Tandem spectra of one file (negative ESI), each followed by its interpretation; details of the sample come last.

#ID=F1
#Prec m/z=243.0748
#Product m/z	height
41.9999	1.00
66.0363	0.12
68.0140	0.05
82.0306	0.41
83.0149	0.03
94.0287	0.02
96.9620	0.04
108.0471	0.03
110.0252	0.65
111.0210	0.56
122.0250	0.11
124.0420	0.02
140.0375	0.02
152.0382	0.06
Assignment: Fragments with one fitting formula: 82.0306 C4H4NO-, 68.0140 C3H2NO-, 66.0363 C4H4N-. Tentative formulas, best first: C13H11N2O3- 0.21; C6H16N2O6P- 0.20. Elutes at 2.6 min.

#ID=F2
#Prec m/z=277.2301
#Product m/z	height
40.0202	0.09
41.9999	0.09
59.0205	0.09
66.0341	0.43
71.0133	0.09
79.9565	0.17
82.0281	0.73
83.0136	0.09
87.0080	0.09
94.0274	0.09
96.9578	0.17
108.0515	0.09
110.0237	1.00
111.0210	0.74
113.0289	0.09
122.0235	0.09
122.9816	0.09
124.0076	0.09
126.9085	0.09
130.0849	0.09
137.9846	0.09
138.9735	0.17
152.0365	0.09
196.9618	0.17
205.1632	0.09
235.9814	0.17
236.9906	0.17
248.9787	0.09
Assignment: Fragments with one fitting formula: 71.0133 C3H3O2-, 40.0202 C2H2N-. Elutes at 2.6 min.

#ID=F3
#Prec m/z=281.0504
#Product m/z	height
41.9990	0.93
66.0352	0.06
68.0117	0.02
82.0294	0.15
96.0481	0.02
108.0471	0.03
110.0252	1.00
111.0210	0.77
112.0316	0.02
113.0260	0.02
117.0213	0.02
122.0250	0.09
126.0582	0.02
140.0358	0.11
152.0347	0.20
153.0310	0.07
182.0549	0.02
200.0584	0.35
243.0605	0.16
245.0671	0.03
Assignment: Tentative formulas, best first: C10H9N4O6- 0.12. Elutes at 2.6 min.

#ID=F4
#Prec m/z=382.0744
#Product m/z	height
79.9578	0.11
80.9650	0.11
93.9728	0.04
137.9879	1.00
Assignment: Reads as inorganic or metal-containing ion. Elutes at 2.6 min.

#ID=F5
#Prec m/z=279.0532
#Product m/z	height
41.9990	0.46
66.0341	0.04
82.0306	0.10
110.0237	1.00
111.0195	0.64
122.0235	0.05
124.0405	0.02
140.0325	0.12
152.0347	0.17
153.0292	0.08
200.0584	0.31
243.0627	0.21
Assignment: Fragments with one fitting formula: 111.0195 C4H3N2O2-, 82.0306 C4H4NO-. Elutes at 2.6 min.

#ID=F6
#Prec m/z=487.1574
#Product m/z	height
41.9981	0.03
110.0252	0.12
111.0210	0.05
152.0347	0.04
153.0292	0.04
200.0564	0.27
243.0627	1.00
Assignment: Tentative formulas, best first: C20H27N2O12- 0.13; C17H31N2O12S- 0.09. Elutes at 2.6 min.

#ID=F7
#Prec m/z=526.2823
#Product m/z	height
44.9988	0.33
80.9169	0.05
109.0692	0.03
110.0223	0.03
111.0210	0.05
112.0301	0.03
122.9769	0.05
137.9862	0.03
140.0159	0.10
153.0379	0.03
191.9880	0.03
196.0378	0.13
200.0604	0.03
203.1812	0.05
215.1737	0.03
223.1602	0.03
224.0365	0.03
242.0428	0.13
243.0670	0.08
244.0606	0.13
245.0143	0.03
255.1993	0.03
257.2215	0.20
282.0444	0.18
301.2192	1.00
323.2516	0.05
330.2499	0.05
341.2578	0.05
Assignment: Tentative formulas, best first: C27H44NO7S- 0.33. Elutes at 2.6 min.

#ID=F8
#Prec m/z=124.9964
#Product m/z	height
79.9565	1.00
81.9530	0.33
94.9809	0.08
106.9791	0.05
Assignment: Reads as inorganic or metal-containing ion. Elutes at 2.6 min.

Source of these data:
Species: Haliotis discus hannai
Mass spectrometer: ABI Sciex 5600 TripleTOF
Study design: Juvenile Pacific abalone were acclimated at 10 °C or 30 °C for 62 days, then exposed to acute 31 °C heat stress. Hepatopancreas metabolomes were compared before and after heat exposure to study metabolic adaptation to heat.
Acclimation: 30 °C for 62 days
Method: negative ion mode, HILIC
Treatment: 31 °C acute heat for 3 hours
Material: hepatopancreas
Sample metadata: chromatography: HILIC; Acquity UPLC BEH Amide (100 x 2.1mm, 1.7µm)
Dataset: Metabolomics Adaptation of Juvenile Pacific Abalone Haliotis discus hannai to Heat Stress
